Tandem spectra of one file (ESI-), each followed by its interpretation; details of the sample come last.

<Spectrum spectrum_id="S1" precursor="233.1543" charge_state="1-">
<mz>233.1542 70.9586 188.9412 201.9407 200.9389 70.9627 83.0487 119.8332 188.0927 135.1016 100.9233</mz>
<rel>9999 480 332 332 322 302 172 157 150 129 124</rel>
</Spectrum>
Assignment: Likely inorganic or metal-containing ion. This scan alone may not settle the call. Confidence 0.78. Observed at 19.0 min. CE 21.5.

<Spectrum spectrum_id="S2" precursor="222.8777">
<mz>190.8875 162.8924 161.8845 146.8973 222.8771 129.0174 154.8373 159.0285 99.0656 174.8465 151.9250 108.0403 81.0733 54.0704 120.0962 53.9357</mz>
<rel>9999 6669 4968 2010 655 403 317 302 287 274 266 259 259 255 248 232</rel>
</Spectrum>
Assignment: Likely inorganic or metal-containing ion. Confidence 0.80. Observed at 19.0 min. CE 21.5.

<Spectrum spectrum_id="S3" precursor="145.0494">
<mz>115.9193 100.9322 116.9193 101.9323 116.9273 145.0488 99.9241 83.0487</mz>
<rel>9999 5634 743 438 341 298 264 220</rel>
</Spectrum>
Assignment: Likely inorganic or metal-containing ion. Confidence 0.80. The spectrum may be mixed. Observed at 19.0 min. CE 21.5.

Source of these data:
Organism or sample type: Solanum lycopersicum
Mass spectrometer: Thermo Q Exactive Plus Orbitrap
Sample metadata: method: C30 reversed phase, negative mode; material: roots; treatment: hypoxia (48 h waterlogging); strain: Moneymaker; extract: isopropanol/chloroform/methanol lipid extraction; chromatography: Reversed phase; Thermo Accucore C30 (150 x 2.1mm,2.6um)
Data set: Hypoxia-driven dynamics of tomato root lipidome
